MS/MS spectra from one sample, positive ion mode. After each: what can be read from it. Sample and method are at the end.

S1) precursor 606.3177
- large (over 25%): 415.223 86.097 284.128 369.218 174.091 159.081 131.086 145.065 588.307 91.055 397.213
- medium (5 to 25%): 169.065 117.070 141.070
C30H50NNaO8P+; most likely C30H50NO8P as [M+Na]+. No structure assigned. Class: Glycerophospholipids. This ion alone may not settle the call. Observed at 525 s.
Annotated peaks: 588.307 C30H48NNaO7P+ (H2O lost); 415.223 C19H37NaO6P+; 397.213 C19H35NaO5P+; 369.218 C18H35NaO4P+; 284.128 C17H18NO3+; 174.091 C11H12NO+; 169.065 C12H9O+; 159.081 C11H11O+; 145.065 C10H9O+; 141.070 C11H9+; 131.086 C10H11+; 117.070 C9H9+; 91.055 C7H7+; 86.097 C5H12N+

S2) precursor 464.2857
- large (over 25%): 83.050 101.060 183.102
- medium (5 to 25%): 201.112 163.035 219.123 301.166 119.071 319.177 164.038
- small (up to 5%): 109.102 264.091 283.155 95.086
C22H42NO9+; most likely C22H38O9 as [M+NH4]+. No structure assigned. Observed at 528 s.
Annotated peaks: 301.166 C15H25O6+; 219.123 C10H19O5+; 201.112 C10H17O4+; 183.102 C10H15O3+; 119.071 C5H11O3+; 109.102 C8H13+; 101.060 C5H9O2+; 83.050 C5H7O+

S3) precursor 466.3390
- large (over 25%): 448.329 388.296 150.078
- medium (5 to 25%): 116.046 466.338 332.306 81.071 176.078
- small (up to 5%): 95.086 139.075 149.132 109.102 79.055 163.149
Tentative composition C24H44N5O4+. Observed at 527 s.
Annotated peaks: 466.338 C24H44N5O4+ (precursor); 448.329 C24H42N5O3+ (H2O lost); 388.296 C23H38N3O2+ (CH6N2O2 lost); 163.149 C12H19+; 150.078 C6H8N5+; 149.132 C11H17+; 139.075 C8H11O2+; 116.046 C3H6N3O2+; 109.102 C8H13+; 95.086 C7H11+; 81.071 C6H9+; 79.055 C6H7+

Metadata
Source given for the study: environmental samples
Acquired on: Q Exactive
Preparation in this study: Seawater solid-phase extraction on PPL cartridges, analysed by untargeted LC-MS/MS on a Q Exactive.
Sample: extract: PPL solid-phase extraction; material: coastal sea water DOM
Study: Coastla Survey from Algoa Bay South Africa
